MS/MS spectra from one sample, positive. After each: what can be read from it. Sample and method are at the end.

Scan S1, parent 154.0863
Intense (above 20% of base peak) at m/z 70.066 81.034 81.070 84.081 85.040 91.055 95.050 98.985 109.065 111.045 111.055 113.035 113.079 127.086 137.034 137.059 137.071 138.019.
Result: Composition C8H12NO2+; not identified further. Much of the strong signal is not assigned to this ion. RT = 5.2 min

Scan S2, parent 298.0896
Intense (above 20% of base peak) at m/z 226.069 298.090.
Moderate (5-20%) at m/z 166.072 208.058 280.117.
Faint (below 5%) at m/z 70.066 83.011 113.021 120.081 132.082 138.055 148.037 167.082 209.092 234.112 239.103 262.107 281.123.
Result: C11H17NNaO7+; most likely C11H17NO7 as [M+Na]+. No structure assigned. RT = 5.3 min.
Assigned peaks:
- 298.090: C11H17NNaO7+ (precursor)
- 226.069: C8H13NNaO5+ loss of C3H4O2
- 208.058: C8H11NNaO4+ loss of C3H6O3
- 138.055: C7H8NO2+
- 132.082: C9H10N+
- 120.081: C8H10N+
- 113.021: C3H6NaO3+
- 83.011: C2H4NaO2+
- 70.066: C4H8N+
Chance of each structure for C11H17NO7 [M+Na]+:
- CC(O)=NC1C2OCC(O2)C(O)C1OC(C)C(=O)O: 0.29
- CC(=O)NC1C2COC(O2)C(O)C1OC(C)C(=O)O: 0.07
- C=CC(=O)N(C(C)=O)C1C(O)OC(CO)C(O)C1O: 0.04
- not listed: 0.60

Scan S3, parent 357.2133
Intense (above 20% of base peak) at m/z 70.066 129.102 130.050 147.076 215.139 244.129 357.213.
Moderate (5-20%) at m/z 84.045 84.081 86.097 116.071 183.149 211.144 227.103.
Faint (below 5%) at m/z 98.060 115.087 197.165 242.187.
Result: Tentatively Ile-Pro-Gln, CCC(C)C(N)C(=O)N1CCCC1C(=O)NC(CCC(N)=O)C(=O)O or a related isomer (C16H28N4O5, [M+H]+). RT = 5.3 min.
Assigned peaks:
- 357.213: C16H29N4O5+ (precursor)
- 244.129: C10H18N3O4+
- 242.187: C12H24N3O2+
- 227.103: C10H15N2O4+
- 215.139: C10H19N2O3+
- 211.144: C11H19N2O2+
- 183.149: C10H19N2O+
- 147.076: C5H11N2O3+
- 130.050: C5H8NO3+
- 129.102: C6H13N2O+
- 116.071: C5H10NO2+
- 86.097: C5H12N+
- 84.081: C5H10N+
- 84.045: C4H6NO+
- 70.066: C4H8N+
Chance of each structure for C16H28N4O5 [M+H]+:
- Leu-Pro-Gln, CC(C)CC(N)C(=O)N1CCCC1C(=O)NC(CCC(N)=O)C(=O)O: 0.24
- Ile-Pro-Gln, CCC(C)C(N)C(=O)N1CCCC1C(=O)NC(CCC(N)=O)C(=O)O: 0.15
- not listed: 0.61

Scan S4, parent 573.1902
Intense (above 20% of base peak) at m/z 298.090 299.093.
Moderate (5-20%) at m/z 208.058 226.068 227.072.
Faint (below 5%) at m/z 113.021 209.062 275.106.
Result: C22H34N2NaO14+; most likely C11H17NO7 as [2M+Na]+. No structure assigned. This ion alone may not settle the call. RT = 5.3 min.
Assigned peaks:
- 298.090: C11H17NNaO7+
- 226.068: C8H13NNaO5+
- 208.058: C8H11NNaO4+

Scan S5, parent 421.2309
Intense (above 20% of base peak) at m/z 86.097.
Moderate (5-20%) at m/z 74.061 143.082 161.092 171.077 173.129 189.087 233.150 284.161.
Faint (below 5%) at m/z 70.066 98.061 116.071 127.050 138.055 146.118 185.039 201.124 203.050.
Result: By mass alone: 173.129 C8H17N2O2+, 171.077 C7H11N2O3+, 161.092 C6H13N2O3+, 143.082 C6H11N2O2+. RT = 5.3 min

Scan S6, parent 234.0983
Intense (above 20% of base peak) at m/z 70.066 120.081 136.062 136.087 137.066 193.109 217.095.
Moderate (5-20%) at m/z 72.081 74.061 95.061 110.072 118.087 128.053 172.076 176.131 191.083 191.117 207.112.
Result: By mass alone: 136.087 C7H10N3+, 136.062 C5H6N5+, 118.087 C5H12NO2+, 110.072 C5H8N3+, 95.061 C5H7N2+. Possible markers: 136.062 (protonated adenine), 110.072 (histidine immonium). RT = 5.3 min

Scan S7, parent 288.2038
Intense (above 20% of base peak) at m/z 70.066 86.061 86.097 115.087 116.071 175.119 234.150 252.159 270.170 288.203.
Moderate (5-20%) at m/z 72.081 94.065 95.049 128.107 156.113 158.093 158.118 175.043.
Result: Ion formula probably C12H26N5O3+. RT = 5.3 min.
Assigned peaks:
- 288.203: C12H26N5O3+ (precursor)
- 270.170: C12H22N4O3+•
- 175.119: C6H15N4O2+
- 158.118: C8H16NO2+
- 158.093: C6H12N3O2+
- 156.113: C7H14N3O+
- 128.107: C7H14NO+
- 116.071: C5H10NO2+
- 115.087: C5H11N2O+
- 95.049: C6H7O+
- 94.065: C6H8N+
- 86.097: C5H12N+
- 86.061: C4H8NO+
- 72.081: C4H10N+
- 70.066: C4H8N+

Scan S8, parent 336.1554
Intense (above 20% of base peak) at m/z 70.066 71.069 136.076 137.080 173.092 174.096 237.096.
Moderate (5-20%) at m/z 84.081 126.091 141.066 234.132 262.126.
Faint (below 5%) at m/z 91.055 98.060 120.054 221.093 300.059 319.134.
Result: Tentatively Tyr-Pro-Gly, NC(Cc1ccc(O)cc1)C(=O)N1CCCC1C(=O)NCC(=O)O or a related isomer (C16H21N3O5, [M+H]+). RT = 5.4 min.
Assigned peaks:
- 173.092: C7H13N2O3+
- 141.066: C6H9N2O2+
- 136.076: C8H10NO+
- 126.091: C7H12NO+
- 91.055: C7H7+
- 84.081: C5H10N+
- 70.066: C4H8N+
Chance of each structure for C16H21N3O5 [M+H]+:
- Tyr-Pro-Gly, NC(Cc1ccc(O)cc1)C(=O)N1CCCC1C(=O)NCC(=O)O: 0.52
- not listed: 0.48

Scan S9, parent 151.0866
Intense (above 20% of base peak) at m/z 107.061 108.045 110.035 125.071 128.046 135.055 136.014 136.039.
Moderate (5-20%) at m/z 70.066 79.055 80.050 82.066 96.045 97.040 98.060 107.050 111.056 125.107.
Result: Ion formula probably C8H11N2O+. RT = 5.4 min.
Assigned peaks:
- 135.055: C7H7N2O+ loss of CH4
- 125.071: C6H9N2O+ loss of C2H2
- 111.056: C5H7N2O+ loss of C3H4
- 108.045: C6H6NO+ loss of C2H5N
- 107.061: C6H7N2+ loss of C2H4O
- 107.050: C7H7O+ loss of CH4N2
- 98.060: C5H8NO+ loss of C3H3N
- 97.040: C4H5N2O+ loss of C4H6
- 96.045: C5H6NO+ loss of C3H5N
- 82.066: C5H8N+ loss of C3H3NO
- 80.050: C5H6N+ loss of C3H5NO
- 79.055: C6H7+ loss of C2H4N2O
- 70.066: C4H8N+ loss of C4H3NO

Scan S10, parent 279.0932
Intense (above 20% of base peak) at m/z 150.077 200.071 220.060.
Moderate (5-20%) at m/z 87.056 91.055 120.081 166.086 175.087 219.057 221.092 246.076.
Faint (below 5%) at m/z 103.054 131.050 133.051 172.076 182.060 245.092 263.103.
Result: By mass alone: 150.077 C6H8N5+, 120.081 C8H10N+, 87.056 C3H7N2O+. Possible markers: 120.081 (phenylalanine immonium). RT = 5.5 min

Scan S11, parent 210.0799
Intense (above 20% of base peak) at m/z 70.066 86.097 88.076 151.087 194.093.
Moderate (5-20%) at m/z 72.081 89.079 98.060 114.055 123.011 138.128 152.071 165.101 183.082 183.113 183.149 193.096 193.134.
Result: [M+H]+ of C7H15NO4S; best candidate, uncertain: 3[N-Morpholino]propane sulfonic acid, O=S(=O)(O)CCCN1CCOCC1. The call may need more than this one scan. RT = 5.5 min.
Assigned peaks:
- 123.011: C3H7O3S+ loss of C4H9NO
- 114.055: C5H8NO2+ loss of C2H8O2S
- 98.060: C5H8NO+
- 88.076: C4H10NO+
- 86.097: C5H12N+
- 72.081: C4H10N+
- 70.066: C4H8N+
Chance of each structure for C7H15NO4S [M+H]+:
- 3[N-Morpholino]propane sulfonic acid, O=S(=O)(O)CCCN1CCOCC1: 0.61
- not listed: 0.39

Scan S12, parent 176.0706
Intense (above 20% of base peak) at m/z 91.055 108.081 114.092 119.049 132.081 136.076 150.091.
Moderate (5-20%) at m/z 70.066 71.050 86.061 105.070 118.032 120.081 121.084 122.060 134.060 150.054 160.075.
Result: Ion formula probably C10H10NO2+. Much of the strong signal is not assigned to this ion. RT = 5.5 min

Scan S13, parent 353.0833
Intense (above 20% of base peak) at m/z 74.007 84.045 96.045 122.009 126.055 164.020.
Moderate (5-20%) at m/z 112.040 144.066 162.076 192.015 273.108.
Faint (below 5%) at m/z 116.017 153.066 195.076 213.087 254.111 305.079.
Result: Ion formula probably C12H21N2O6S2+. RT = 5.5 min.
Assigned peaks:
- 273.108: C11H17N2O6+ loss of CH4S2
- 192.015: C6H10NO2S2+
- 162.076: C6H12NO4+
- 153.066: C7H9N2O2+
- 144.066: C6H10NO3+
- 126.055: C6H8NO2+
- 112.040: C5H6NO2+
- 96.045: C5H6NO+
- 84.045: C4H6NO+
- 74.007: C2H4NS+

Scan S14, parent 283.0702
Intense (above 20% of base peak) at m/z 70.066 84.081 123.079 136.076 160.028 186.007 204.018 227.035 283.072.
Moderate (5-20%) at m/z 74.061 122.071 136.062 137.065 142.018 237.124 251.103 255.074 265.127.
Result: By mass alone: 136.076 C8H10NO+, 136.062 C5H6N5+, 122.071 C6H8N3+. Possible markers: 136.076 (tyrosine immonium). RT = 5.6 min

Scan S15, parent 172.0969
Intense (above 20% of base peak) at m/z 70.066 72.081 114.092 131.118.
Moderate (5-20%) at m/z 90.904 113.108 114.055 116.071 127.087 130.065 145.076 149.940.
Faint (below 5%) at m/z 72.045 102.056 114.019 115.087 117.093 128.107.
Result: C8H14NO3+; most likely C8H13NO3 as [M+H]+. No structure assigned. RT = 5.6 min.
Assigned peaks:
- 128.107: C7H14NO+ loss of CO2
- 116.071: C5H10NO2+ loss of C3H4O
- 114.092: C6H12NO+ loss of C2H2O2
- 114.055: C5H8NO2+ loss of C3H6O
- 114.019: C4H4NO3+ loss of C4H10
- 102.056: C4H8NO2+ loss of C4H6O
- 72.081: C4H10N+
- 72.045: C3H6NO+
- 70.066: C4H8N+

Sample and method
Organism: Streptomyces clavuligerus
Run details: strain: ATCC 27064; genotype: wild type
Project: Streptomyces clavuligerus Lab
